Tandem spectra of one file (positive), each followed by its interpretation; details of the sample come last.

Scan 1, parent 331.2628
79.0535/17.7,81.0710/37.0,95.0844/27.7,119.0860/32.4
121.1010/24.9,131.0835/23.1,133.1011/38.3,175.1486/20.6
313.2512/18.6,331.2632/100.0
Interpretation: Composition C22H35O2+; not identified further. It comes off at 6.1 min.

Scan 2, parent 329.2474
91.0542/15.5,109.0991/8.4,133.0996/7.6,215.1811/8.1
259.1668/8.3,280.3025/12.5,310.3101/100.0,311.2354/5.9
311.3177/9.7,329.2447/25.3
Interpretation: Tentative composition C22H33O2+. Much of the strong signal is not assigned to this ion. It comes off at 5.9 min.

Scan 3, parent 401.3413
81.0719/8.1,95.0857/7.0 "C7H11+",97.0647/27.7 "C6H9O+",109.0646/42.3 "C7H9O+"
121.1011/4.8 "C9H13+",135.1182/7.4,147.1157/7.3 "C11H15+",161.1312/7.0 "C12H17+"
383.3329/13.3,401.3404/100.0 "precursor"
Interpretation: Likely formula C27H44O2 ([M+H]+, ion C27H45O2+). Likely class: Steroids and steroid derivatives. It comes off at 6.0 min.
Candidates for C27H44O2 [M+H]+, with the chance of each: 0.10 7-alpha-hydroxy-4-cholesten-3-one, CC(C)CCCC(C)C1CCC2C3C(O)CC4=CC(=O)CCC4(C)C3CCC12C; 0.09 CC(C)CC(O)CC(C)C1CCC2C3CCC4=CC(=O)CCC4(C)C3CCC12C; 0.09 CCC(CCC(C)(C)O)C1CCC2C3CCC4=CC(=O)CCC4(C)C3CCC12C; 0.06 CC(C)CCC(O)C(C)C1CCC2C3CCC4=CC(=O)CCC4(C)C3CCC12C; 0.66 something else

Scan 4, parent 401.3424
81.0696/5.5 "C6H9+",97.0646/25.6 "C6H9O+",109.0643/23.8 "C7H9O+",119.0826/6.0
123.0810/7.9 "C8H11O+",147.1181/4.6,299.2373/8.4 "C21H31O+ loss of C6H14O",383.3285/21.6
399.3269/4.8,401.3431/100.0 "precursor"
Interpretation: Composition C27H45O2+; not identified further. This scan alone may not settle the call. It comes off at 6.0 min.
Candidates for C27H44O2 [M+H]+, with the chance of each: 0.04 CCC(CCC(C)(C)O)C1CCC2C3CCC4=CC(=O)CCC4(C)C3CCC12C; 0.03 COC(CCCC(C)C)C1CCC2C3CCC4=CC(=O)CCC4(C)C3CCC12C; 0.03 7-alpha-hydroxy-4-cholesten-3-one, CC(C)CCCC(C)C1CCC2C3C(O)CC4=CC(=O)CCC4(C)C3CCC12C; 0.03 CC(C)CCCC(C)C1(O)CCC2C3CCC4=CC(=O)CCC4(C)C3CCC21C; 0.87 something else

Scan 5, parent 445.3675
149.0959/8.9 "C10H13O+",165.0908/100.0 "C10H13O2+",166.0925/8.9,191.1070/14.1 "C12H15O2+"
203.1080/9.9,205.1205/15.1,427.3562/78.1 "C29H47O2+ loss of H2O",428.3606/20.6
429.3342/26.7 "C28H45O3+ loss of CH4",430.3401/8.4
Interpretation: Likely formula C29H48O3 ([M+H]+, ion C29H49O3+). It comes off at 5.9 min.
Candidates for C29H48O3 [M+H]+, with the chance of each: 0.04 Cc1c(C)c2c(c(C)c1O)CC(=O)C(C)(CCCC(C)CCCC(C)CCCC(C)C)O2; 0.03 Cc1c(C)c2c(c(C)c1O)CCC(C)(CCCC(C)CCCC(C)CCCC(C)C=O)O2 (in silico); 0.03 Cc1c(C)c2c(c(C)c1O)CCC(C)(CCCC(C)CCCC(C)CCCC1(C)CO1)O2 (in silico); 0.90 something else

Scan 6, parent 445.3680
97.1006/5.4 "C7H13+",149.0959/7.4 "C10H13O+",163.1090/8.4,165.0908/100.0 "C10H13O2+"
166.0934/7.4,191.1051/6.3,203.1071/5.3 "C13H15O2+",205.1194/10.1
427.3572/15.4 "C29H47O2+ loss of H2O",445.3668/17.7 "precursor"
Interpretation: Likely formula C29H48O3 ([M+H]+, ion C29H49O3+). Likely class: Prenol lipids. It comes off at 6.1 min.
Candidates for C29H48O3 [M+H]+, with the chance of each: 0.09 Cc1c(C)c2c(c(C)c1O)CC(=O)C(C)(CCCC(C)CCCC(C)CCCC(C)C)O2; 0.07 Cc1c(C)c2c(c(C)c1O)CCC(C)(CCCC(C)CCCC(C)CCCC1(C)CO1)O2 (in silico); 0.03 Cc1c(C)c2c(c(C)c1O)CCC(C)(CCCC(C)CCCC(C)CCC1OC1(C)C)O2 (in silico); 0.81 something else

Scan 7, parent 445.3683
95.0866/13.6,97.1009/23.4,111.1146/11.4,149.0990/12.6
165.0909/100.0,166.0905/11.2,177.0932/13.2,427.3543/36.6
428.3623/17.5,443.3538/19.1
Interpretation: Tentative composition C29H49O3+. It comes off at 6.2 min.

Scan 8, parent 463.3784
137.0958/6.8 "C9H13O+",149.0963/9.7 "C10H13O+",165.0907/81.0 "C10H13O2+",166.0943/7.1
177.0899/8.2 "C11H13O2+",191.1071/7.1 "C12H15O2+",203.1062/7.1 "C13H15O2+",205.1225/12.7 "C13H17O2+"
427.3563/100.0 "C29H47O2+ loss of 2 H2O",428.3598/21.3
Interpretation: [M+H]+ of C29H50O4; a weak lead is Cc1c(C)c2c(c(C)c1O)CCC(C)(CCCC(C)CCCC(C)(O)CCCC(C)(C)O)O2 or something close to it. Likely class: Prenol lipids. It comes off at 5.9 min.
Candidates for C29H50O4 [M+H]+, with the chance of each: 0.37 Cc1c(C)c2c(c(C)c1O)CCC(C)(CCCC(C)CCCC(C)(O)CCCC(C)(C)O)O2; 0.10 CC1=C(C)C(=O)C(CCC(C)(O)CCCC(C)CCCC(C)CCCC(C)(C)O)=C(C)C1=O; 0.09 Cc1c(C)c2c(c(C)c1O)CCC(C)(CCCC(C)CC(O)CC(C)CCCC(C)(C)O)O2; 0.04 Cc1c(C)c2c(c(C)c1O)CC(O)C(C)(CCCC(C)CCCC(C)CCCC(C)CO)O2 (in silico); 0.40 something else

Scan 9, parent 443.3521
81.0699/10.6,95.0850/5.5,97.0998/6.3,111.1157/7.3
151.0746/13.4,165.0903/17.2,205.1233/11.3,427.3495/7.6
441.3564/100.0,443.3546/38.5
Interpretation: Likely formula C29H46O3 ([M+H]+, ion C29H47O3+). It comes off at 6.3 min.

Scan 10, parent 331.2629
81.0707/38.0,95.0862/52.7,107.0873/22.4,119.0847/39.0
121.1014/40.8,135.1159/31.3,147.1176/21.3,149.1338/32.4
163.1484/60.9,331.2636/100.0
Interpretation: Composition C22H35O2+; not identified further. This scan alone may not settle the call. It comes off at 6.2 min.

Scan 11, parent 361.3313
81.0705/35.1 "C6H9+",85.1009/14.6 "C6H13+",89.0590/100.0,95.0842/22.1
97.1013/23.9 "C7H13+",107.0688/15.9,109.1000/28.1 "C8H13+",111.1168/22.9 "C8H15+"
133.0849/21.5,151.0971/43.8 "C6H15O4+"
Interpretation: Likely formula C21H44O4 ([M+H]+, ion C21H45O4+). It comes off at 6.1 min.
Candidates for C21H44O4 [M+H]+, with the chance of each: 0.45 2-[2-(2-pentadecoxyethoxy)ethoxy]ethanol, CCCCCCCCCCCCCCCOCCOCCOCCO; 0.04 2-[2-[2-(3,7,11-trimethyldodecoxy)ethoxy]ethoxy]ethanol, CC(C)CCCC(C)CCCC(C)CCOCCOCCOCCO; 0.03 CC(C)CCCCCCCCCCCCOCCOCCOCCO (in silico); 0.48 something else

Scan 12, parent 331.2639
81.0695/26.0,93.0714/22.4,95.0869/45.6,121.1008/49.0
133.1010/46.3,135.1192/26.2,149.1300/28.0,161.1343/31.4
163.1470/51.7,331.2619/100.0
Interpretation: Composition C22H35O2+; not identified further. It comes off at 6.2 min.

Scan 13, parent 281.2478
83.0860/80.6 "C6H11+ loss of C12H22O2",95.0850/30.5 "C7H11+ loss of C11H22O2",97.1014/100.0 "C7H13+ loss of C11H20O2",111.1178/67.1
121.1013/27.5 "C9H13+ loss of C9H20O2",125.1304/28.0,133.0999/33.1,193.1589/32.5 "C13H21O+ loss of C5H12O"
245.2267/78.0 "C18H29+ loss of 2 H2O",263.2364/81.6 "C18H31O+ loss of H2O"
Interpretation: Likely formula C18H32O2 ([M+H]+, ion C18H33O2+). It comes off at 6.1 min.

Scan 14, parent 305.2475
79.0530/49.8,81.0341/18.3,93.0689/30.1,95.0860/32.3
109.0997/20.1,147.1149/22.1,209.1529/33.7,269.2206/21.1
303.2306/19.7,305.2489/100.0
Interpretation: Unknown. It comes off at 6.1 min.

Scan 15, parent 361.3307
81.0690/14.2 "C6H9+",83.0853/14.4 "C6H11+",85.1003/11.0 "C6H13+",89.0596/100.0
95.0860/25.4 "C7H11+",97.1001/20.6 "C7H13+",109.1003/11.3 "C8H13+",133.0866/23.2
151.0958/45.7 "C6H15O4+",323.2946/12.2
Interpretation: Likely formula C21H44O4 ([M+H]+, ion C21H45O4+). It comes off at 6.1 min.
Candidates for C21H44O4 [M+H]+, with the chance of each: 0.45 2-[2-(2-pentadecoxyethoxy)ethoxy]ethanol, CCCCCCCCCCCCCCCOCCOCCOCCO; 0.04 2-[2-[2-(3,7,11-trimethyldodecoxy)ethoxy]ethoxy]ethanol, CC(C)CCCC(C)CCCC(C)CCOCCOCCOCCO; 0.03 CC(C)CCCCCCCCCCCCOCCOCCOCCO (in silico); 0.48 something else

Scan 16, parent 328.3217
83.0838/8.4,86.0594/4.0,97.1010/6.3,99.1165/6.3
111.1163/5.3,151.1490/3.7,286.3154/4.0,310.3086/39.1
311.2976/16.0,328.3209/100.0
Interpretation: Composition C20H42NO2+; not identified further. It comes off at 6.0 min.

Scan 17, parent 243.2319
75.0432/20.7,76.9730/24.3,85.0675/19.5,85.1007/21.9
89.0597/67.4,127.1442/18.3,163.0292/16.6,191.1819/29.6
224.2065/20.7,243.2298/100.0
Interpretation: Likely formula C15H30O2 ([M+H]+, ion C15H31O2+). It comes off at 6.0 min.

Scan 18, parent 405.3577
83.0851/8.8 "C6H11+",85.1027/7.7,89.0592/100.0,107.0689/13.5
133.0856/59.7,151.0960/12.5 "C6H15O4+",177.1100/14.7,195.1216/42.2 "C8H19O5+"
403.3361/7.3,405.3586/15.5 "precursor"
Interpretation: [M+H]+ of C23H48O5; a weak lead is 2-[2-[2-(2-pentadecoxyethoxy)ethoxy]ethoxy]ethanol, CCCCCCCCCCCCCCCOCCOCCOCCOCCO or something close to it. It comes off at 6.0 min.
Candidates for C23H48O5 [M+H]+, with the chance of each: 0.66 2-[2-[2-(2-pentadecoxyethoxy)ethoxy]ethoxy]ethanol, CCCCCCCCCCCCCCCOCCOCCOCCOCCO; 0.34 something else

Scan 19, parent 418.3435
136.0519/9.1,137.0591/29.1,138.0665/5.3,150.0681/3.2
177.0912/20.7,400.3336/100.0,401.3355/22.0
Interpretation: Mass differences fit H2O to 400.3336. Tentative formulas, best first: C23H49NO3P+, score 0.18. It comes off at 6.2 min.

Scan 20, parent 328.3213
81.0693/3.9 "C6H9+",85.0995/3.5,95.0858/2.8 "C7H11+",97.1013/3.8 "C7H13+"
111.1173/2.7 "C8H15+",267.2667/3.1,310.3098/23.8 "C20H40NO+ loss of H2O",311.2937/19.2 "C20H39O2+ loss of NH3"
312.2974/4.8,328.3209/100.0 "precursor"
Interpretation: [M+H]+ of C20H41NO2; a weak lead is NAE 18:0, CCCCCCCCCCCCCCCCCC(=O)NCCO or something close to it. Likely class: Organonitrogen compounds. It comes off at 6.0 min.
Candidates for C20H41NO2 [M+H]+, with the chance of each: 0.57 NAE 18:0, CCCCCCCCCCCCCCCCCC(=O)NCCO; 0.43 something else

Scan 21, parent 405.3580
85.1020/24.3 "C6H13+",89.0600/100.0,99.1169/14.6 "C7H15+",107.0721/13.6
113.1324/10.0 "C8H17+",133.0855/80.7,177.1103/17.1,195.1238/71.8
211.2410/7.6 "C15H31+ loss of C8H18O5",405.3617/20.3
Interpretation: [M+H]+ of C23H48O5; a weak lead is 2-[2-[2-(2-pentadecoxyethoxy)ethoxy]ethoxy]ethanol, CCCCCCCCCCCCCCCOCCOCCOCCOCCO or something close to it. This scan alone may not settle the call. It comes off at 6.0 min.
Candidates for C23H48O5 [M+H]+, with the chance of each: 0.60 2-[2-[2-(2-pentadecoxyethoxy)ethoxy]ethoxy]ethanol, CCCCCCCCCCCCCCCOCCOCCOCCOCCO; 0.40 something else

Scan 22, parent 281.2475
81.0699/76.3 "C6H9+",83.0852/88.3 "C6H11+ loss of C12H22O2",95.0848/61.3 "C7H11+ loss of C11H22O2",97.1008/100.0 "C7H13+ loss of C11H20O2"
109.1015/40.6 "C8H13+ loss of C10H20O2",111.1170/54.0 "C8H15+ loss of C10H18O2",149.1329/26.1 "C11H17+ loss of C7H16O2",163.1488/30.5
245.2256/75.8 "C18H29+ loss of 2 H2O",263.2360/74.0 "C18H31O+ loss of H2O"
Interpretation: Likely formula C18H32O2 ([M+H]+, ion C18H33O2+). It comes off at 6.1 min.

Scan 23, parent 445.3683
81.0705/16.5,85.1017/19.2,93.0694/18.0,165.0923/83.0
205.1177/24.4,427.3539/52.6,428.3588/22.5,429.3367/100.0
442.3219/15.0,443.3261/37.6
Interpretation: Composition C29H49O3+; not identified further. This scan alone may not settle the call. It comes off at 5.9 min.

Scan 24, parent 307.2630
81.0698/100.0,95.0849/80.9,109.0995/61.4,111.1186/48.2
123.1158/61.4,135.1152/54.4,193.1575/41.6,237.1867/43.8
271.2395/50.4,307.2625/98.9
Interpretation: Composition C20H35O2+; not identified further. It comes off at 6.3 min.

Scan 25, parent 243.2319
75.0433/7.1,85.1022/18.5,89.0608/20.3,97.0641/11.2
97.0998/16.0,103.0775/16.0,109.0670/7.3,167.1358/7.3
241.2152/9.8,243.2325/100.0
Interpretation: Composition C15H31O2+; not identified further. It comes off at 5.9 min.

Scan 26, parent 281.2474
81.0709/54.6,83.0848/90.3 "C6H11+ loss of C12H22O2",95.0854/49.5 "C7H11+ loss of C11H22O2",97.1019/100.0 "C7H13+ loss of C11H20O2"
107.0836/33.8,111.1165/40.6 "C8H15+ loss of C10H18O2",121.1030/30.8,149.1302/54.2
245.2265/69.7 "C18H29+ loss of 2 H2O",263.2364/72.2 "C18H31O+ loss of H2O"
Interpretation: Composition C18H33O2+; not identified further. This scan alone may not settle the call. It comes off at 6.0 min.

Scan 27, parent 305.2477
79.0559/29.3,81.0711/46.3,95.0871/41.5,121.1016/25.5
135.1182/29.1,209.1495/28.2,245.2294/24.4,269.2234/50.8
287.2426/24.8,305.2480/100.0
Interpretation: Composition C20H33O2+; not identified further. It comes off at 6.1 min.

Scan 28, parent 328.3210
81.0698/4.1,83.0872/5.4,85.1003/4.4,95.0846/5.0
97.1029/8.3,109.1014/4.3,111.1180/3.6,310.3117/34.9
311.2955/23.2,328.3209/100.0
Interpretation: Composition C20H42NO2+; not identified further. It comes off at 6.0 min.

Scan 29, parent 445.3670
83.0860/6.6 "C6H11+",109.1017/7.1 "C8H13+",149.0964/6.7 "C10H13O+",163.1100/11.9
165.0902/100.0 "C10H13O2+",166.0954/13.0,177.0906/7.1 "C11H13O2+",205.1201/12.1
427.3560/18.1 "C29H47O2+ loss of H2O",445.3693/41.2 "precursor"
Interpretation: Likely formula C29H48O3 ([M+H]+, ion C29H49O3+). It comes off at 6.0 min.
Candidates for C29H48O3 [M+H]+, with the chance of each: 0.09 Cc1c(C)c2c(c(C)c1O)CC(=O)C(C)(CCCC(C)CCCC(C)CCCC(C)C)O2; 0.07 Cc1c(C)c2c(c(C)c1O)CCC(C)(CCCC(C)CCCC(C)CCCC1(C)CO1)O2 (in silico); 0.03 Cc1c(C)c2c(c(C)c1O)CCC(C)(CCCC(C)CCCC(C)CCC1OC1(C)C)O2 (in silico); 0.81 something else

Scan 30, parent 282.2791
83.0853/12.5 "C6H11+ loss of C12H25NO",95.0855/8.8 "C7H11+ loss of C11H25NO",97.1013/16.2 "C7H13+ loss of C11H23NO",100.0753/10.1 "C5H10NO+ loss of C13H26"
111.0792/7.8,111.1162/14.6 "C8H15+ loss of C10H21NO",114.0911/8.5 "C6H12NO+ loss of C12H24",247.2420/23.3 "C18H31+ loss of H2O + NH3"
265.2526/17.7 "C18H33O+ loss of NH3",282.2785/100.0 "precursor"
Interpretation: Tentatively the lipid FA 18:1 amide (C18H35NO, [M+H]+). It comes off at 5.9 min.

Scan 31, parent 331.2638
79.0546/11.0 "C6H7+",81.0697/19.3 "C6H9+",95.0849/15.2 "C7H11+",109.1005/14.5 "C8H13+"
119.0840/14.0,121.1005/11.7 "C9H13+",133.1014/11.9 "C10H13+ loss of C12H22O2",161.1327/13.5 "C12H17+ loss of C10H18O2"
175.1488/11.2 "C13H19+ loss of C9H16O2",331.2617/100.0 "precursor"
Interpretation: Tentatively the lipid FA 22:4;O (C22H36O3, [M+H-H2O]+). It comes off at 6.1 min.

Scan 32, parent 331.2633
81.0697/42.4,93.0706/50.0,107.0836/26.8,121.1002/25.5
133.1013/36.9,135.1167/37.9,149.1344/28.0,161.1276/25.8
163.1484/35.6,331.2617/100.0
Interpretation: Composition C22H35O2+; not identified further. It comes off at 6.2 min.

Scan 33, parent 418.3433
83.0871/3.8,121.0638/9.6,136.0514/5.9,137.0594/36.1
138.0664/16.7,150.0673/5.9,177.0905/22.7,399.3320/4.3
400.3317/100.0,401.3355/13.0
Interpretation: Mass differences fit H2O to 400.3317. Tentative formulas, best first: C23H49NO3P+, score 0.18; C25H44N3O2+, score 0.16. It comes off at 6.3 min.

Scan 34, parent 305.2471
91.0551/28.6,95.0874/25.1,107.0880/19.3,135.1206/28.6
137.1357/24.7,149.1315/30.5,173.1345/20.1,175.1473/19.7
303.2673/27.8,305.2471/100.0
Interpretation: Composition C20H33O2+; not identified further. It comes off at 6.1 min.

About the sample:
Organism: Homo sapiens
Acquired on: maXis
Sample: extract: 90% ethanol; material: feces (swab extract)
Project: AMG 500 09202016
Keywords: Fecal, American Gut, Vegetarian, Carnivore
